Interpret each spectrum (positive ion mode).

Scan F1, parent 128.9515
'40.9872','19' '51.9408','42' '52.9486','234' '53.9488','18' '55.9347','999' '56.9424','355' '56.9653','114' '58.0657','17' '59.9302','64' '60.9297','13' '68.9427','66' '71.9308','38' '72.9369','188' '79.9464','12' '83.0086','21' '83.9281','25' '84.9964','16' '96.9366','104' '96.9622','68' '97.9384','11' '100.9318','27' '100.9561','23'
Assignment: Reads as inorganic or metal-containing ion. Confidence 0.80.

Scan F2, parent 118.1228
'42.0339','19' '44.0500','517' [C2H6N+ loss of C4H10O] '45.0340','246' [C2H5O+ loss of C4H11N] '46.0657','76' [C2H8N+ loss of C4H8O] '46.9862','11' '55.9348','21' '56.9413','19' '58.0654','633' [C3H8N+ loss of C3H8O] '59.0735','999' '62.9833','12' '67.9344','22' '70.0654','33' '71.9288','116' '72.0811','553' [C4H10N+ loss of C2H6O] '72.9373','114' '73.9379','40' '73.9894','12' '74.0961','93' [C4H12N+ loss of C2H4O] '85.9387','32' '89.9404','30' '100.1118','251' [C6H14N+ loss of H2O] '102.0540','10' '116.1072','13' '118.1230','119' [C6H16NO+ precursor]
Assignment: Likely N,N-Diethylethanolamine, CCN(CC)CCO (C6H15NO, [M+H]+). Class: Organonitrogen compounds. Confidence 0.79.
Structure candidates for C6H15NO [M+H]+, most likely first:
N,N-Diethylethanolamine, CCN(CC)CCO: 0.79
other: 0.21

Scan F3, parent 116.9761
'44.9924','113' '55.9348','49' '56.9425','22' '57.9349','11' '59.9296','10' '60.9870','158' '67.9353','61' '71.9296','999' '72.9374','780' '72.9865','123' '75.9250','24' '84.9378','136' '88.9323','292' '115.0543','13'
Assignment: Reads as inorganic or metal-containing ion. Confidence 0.80.

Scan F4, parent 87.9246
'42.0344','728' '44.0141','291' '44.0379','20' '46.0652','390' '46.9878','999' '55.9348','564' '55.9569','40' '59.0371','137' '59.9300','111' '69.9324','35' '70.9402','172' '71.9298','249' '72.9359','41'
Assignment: Mass differences fit CO to 59.9300.

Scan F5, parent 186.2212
'41.0391','106' [C3H5+] '57.0702','229' [C4H9+] '74.0964','232' [C4H12N+] '86.0948','41' '96.9183','14' '96.9374','25' '108.9681','21' '110.9644','15' '113.9386','45' '114.9939','28' '125.0294','6' '125.9646','33' '128.1394','20' '130.1578','586' [C8H20N+ loss of C4H8] '140.0029','11' '159.0786','56' '168.0628','52' '186.2204','999' [C12H28N+ precursor]
Assignment: Tentative composition C12H28N+. This spectrum alone may not be enough to confirm it. Confidence 0.84.

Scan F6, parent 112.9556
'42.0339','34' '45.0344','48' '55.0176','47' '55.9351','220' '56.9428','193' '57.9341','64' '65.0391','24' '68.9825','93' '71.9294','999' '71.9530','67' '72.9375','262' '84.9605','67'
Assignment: Reads as inorganic or metal-containing ion. Confidence 0.80.

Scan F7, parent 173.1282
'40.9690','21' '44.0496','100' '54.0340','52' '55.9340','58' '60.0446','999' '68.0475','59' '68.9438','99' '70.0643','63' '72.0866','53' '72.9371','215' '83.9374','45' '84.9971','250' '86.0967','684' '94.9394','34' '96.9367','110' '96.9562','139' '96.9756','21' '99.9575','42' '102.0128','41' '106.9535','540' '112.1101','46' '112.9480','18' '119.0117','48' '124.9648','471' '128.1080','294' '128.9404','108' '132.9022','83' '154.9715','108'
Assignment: C8H17N2O2+; most likely C8H16N2O2 as [M+H]+. No structure assigned.

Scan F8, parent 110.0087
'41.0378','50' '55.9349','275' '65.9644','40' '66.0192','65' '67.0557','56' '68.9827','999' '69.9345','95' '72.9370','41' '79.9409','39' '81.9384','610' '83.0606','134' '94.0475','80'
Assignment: Reads as inorganic or metal-containing ion. Confidence 0.80.

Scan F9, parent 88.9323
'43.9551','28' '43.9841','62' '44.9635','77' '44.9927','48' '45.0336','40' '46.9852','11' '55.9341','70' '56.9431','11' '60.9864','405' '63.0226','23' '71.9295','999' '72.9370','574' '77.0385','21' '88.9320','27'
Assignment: Reads as inorganic or metal-containing ion. Confidence 0.80.

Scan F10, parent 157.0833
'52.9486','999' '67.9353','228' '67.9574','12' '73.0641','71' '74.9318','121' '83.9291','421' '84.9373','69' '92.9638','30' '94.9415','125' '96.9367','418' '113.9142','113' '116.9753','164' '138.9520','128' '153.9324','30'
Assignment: Reads as inorganic or metal-containing ion. Confidence 0.80.

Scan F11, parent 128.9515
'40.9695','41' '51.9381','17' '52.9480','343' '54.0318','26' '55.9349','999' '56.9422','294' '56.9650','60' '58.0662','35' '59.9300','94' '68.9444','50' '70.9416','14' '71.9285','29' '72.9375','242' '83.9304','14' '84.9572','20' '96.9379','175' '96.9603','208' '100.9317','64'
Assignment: Reads as inorganic or metal-containing ion. Confidence 0.80.

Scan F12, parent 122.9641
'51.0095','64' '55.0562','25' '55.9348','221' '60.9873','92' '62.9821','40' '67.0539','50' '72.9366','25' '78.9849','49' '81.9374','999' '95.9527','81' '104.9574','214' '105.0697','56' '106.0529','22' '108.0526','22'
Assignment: Reads as inorganic or metal-containing ion. Confidence 0.80.

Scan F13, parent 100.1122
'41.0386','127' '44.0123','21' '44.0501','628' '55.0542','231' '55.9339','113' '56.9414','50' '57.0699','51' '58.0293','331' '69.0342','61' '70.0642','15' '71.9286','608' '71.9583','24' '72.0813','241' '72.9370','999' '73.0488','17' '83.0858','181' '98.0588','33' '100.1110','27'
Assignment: C6H14N+; most likely C6H13N as [M+H]+. No structure assigned. Some main peaks are unassigned, so the spectrum may be mixed.

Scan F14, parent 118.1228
'42.0337','44' [C2H4N+ loss of C4H12O] '44.0501','639' [C2H6N+ loss of C4H10O] '45.0338','290' [C2H5O+ loss of C4H11N] '46.0656','62' [C2H8N+ loss of C4H8O] '48.9919','25' '55.0536','12' '55.9344','28' '56.0476','16' '58.0652','911' [C3H8N+ loss of C3H8O] '59.0733','999' '60.0442','18' '60.9867','32' '67.9346','16' '68.9402','18' '71.9298','48' '72.0809','530' [C4H10N+ loss of C2H6O] '72.9359','115' '73.9381','35' '74.0608','23' '74.0968','220' [C4H12N+ loss of C2H4O] '85.9372','43' '89.9367','12' '90.0900','15' '90.9033','13' '91.0537','22' '100.1119','374' [C6H14N+ loss of H2O] '102.0518','12' '118.1226','173' [C6H16NO+ precursor]
Assignment: Likely N,N-Diethylethanolamine, CCN(CC)CCO (C6H15NO, [M+H]+). Confidence 0.80.
Structure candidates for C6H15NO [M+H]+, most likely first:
N,N-Diethylethanolamine, CCN(CC)CCO: 0.80
other: 0.20

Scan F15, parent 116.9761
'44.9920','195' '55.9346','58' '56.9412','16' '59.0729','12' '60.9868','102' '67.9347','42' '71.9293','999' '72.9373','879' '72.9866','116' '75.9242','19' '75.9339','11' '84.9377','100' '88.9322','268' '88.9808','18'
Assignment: Reads as inorganic or metal-containing ion. Confidence 0.80.

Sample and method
Source: Homo sapiens
Acquired on: 6545 Q-TOF LC/MS
Dataset: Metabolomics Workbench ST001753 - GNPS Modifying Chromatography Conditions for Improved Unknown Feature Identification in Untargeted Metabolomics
Keywords: GNPS
